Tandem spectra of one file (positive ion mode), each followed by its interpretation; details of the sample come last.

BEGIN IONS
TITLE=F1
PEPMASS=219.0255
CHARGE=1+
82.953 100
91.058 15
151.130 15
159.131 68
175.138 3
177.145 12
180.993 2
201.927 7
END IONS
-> Likely inorganic or metal-containing ion. A better scan would help confirm this. Observed at 1.9 min.

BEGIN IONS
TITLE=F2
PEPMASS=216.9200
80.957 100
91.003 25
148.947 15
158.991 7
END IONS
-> Likely inorganic or metal-containing ion. Observed at 1.7 min.

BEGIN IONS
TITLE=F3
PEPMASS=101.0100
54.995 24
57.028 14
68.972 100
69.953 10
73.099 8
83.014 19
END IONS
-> Likely inorganic or metal-containing ion. A better scan would help confirm this. Observed at 1.6 min.

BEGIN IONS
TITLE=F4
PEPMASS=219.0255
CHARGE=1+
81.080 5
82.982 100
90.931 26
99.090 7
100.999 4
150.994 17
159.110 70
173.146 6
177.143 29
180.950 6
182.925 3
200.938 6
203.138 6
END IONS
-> Likely inorganic or metal-containing ion. A better scan would help confirm this. Observed at 1.8 min.

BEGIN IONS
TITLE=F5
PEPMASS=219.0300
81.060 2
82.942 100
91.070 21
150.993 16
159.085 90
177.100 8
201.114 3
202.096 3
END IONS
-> Likely inorganic or metal-containing ion. A better scan would help confirm this. Observed at 1.8 min.

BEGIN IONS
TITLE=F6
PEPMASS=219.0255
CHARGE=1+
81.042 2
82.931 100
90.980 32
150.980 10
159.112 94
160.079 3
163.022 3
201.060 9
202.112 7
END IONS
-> Likely inorganic or metal-containing ion. A better scan would help confirm this. Observed at 1.8 min.

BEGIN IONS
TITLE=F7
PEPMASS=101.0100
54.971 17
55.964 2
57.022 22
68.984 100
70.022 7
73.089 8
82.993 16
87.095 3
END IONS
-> Likely inorganic or metal-containing ion. A better scan would help confirm this. Observed at 1.6 min.

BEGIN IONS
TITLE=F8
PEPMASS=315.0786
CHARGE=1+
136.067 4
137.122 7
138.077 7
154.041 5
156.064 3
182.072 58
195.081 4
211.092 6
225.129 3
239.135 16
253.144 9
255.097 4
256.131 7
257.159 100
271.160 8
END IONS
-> Tentative composition C10H16N2NaO8+. A better scan would help confirm this. Much of the strong signal is not assigned to this ion. Observed at 1.9 min.

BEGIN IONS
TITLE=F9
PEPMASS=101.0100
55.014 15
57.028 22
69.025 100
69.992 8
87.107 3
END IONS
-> Likely inorganic or metal-containing ion. A better scan would help confirm this. Observed at 1.6 min.

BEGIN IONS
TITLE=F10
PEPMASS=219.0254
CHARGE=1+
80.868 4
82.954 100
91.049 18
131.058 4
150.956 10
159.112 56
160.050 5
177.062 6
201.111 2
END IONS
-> Likely inorganic or metal-containing ion. A better scan would help confirm this. Observed at 1.8 min.

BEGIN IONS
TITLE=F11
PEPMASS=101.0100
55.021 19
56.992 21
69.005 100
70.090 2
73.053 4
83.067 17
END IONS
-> Likely inorganic or metal-containing ion. A better scan would help confirm this. Observed at 1.5 min.

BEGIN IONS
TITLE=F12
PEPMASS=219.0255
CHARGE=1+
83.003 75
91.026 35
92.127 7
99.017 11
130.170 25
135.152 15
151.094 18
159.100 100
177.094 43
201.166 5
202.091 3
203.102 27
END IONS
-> Likely inorganic or metal-containing ion. A better scan would help confirm this. Observed at 1.9 min.

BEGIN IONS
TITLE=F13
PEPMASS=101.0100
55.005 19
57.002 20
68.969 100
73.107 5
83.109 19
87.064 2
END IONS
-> Likely inorganic or metal-containing ion. A better scan would help confirm this. Observed at 1.5 min.

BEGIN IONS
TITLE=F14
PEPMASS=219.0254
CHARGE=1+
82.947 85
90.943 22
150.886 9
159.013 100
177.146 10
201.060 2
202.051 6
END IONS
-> Likely inorganic or metal-containing ion. A better scan would help confirm this. Observed at 1.8 min.

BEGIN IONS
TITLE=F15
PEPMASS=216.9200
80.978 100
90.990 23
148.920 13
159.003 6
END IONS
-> Likely inorganic or metal-containing ion. A better scan would help confirm this. Observed at 1.8 min.

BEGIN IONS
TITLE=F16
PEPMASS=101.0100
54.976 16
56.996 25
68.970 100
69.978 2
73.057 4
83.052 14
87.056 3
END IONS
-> Likely inorganic or metal-containing ion. A better scan would help confirm this. Observed at 1.5 min.

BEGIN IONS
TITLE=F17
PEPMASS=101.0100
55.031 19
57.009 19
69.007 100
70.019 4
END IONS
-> Likely inorganic or metal-containing ion. A better scan would help confirm this. Observed at 1.6 min.

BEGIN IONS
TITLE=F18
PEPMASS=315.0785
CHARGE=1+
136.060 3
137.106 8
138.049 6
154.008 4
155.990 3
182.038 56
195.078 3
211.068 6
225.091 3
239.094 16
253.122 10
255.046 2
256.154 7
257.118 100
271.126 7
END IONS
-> Tentative composition C10H16N2NaO8+. A better scan would help confirm this. Much of the strong signal is not assigned to this ion. Observed at 1.9 min.

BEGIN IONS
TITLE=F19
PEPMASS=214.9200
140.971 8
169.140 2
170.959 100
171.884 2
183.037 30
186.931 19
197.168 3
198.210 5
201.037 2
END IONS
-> Likely inorganic or metal-containing ion. A better scan would help confirm this. Observed at 1.6 min.

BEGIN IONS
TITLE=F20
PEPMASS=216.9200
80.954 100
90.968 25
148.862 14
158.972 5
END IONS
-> Likely inorganic or metal-containing ion. Observed at 1.8 min.

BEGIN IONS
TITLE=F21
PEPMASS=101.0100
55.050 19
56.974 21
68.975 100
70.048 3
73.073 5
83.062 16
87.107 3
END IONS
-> Likely inorganic or metal-containing ion. A better scan would help confirm this. Observed at 1.5 min.

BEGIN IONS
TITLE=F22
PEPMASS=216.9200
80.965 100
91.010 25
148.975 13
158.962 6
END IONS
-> Likely inorganic or metal-containing ion. A better scan would help confirm this. Observed at 1.7 min.

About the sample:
Organism: Homo sapiens
MS platform: LTQ Orbitrap Velos (Thermo Scientific)
Material: maternal plasma
Project: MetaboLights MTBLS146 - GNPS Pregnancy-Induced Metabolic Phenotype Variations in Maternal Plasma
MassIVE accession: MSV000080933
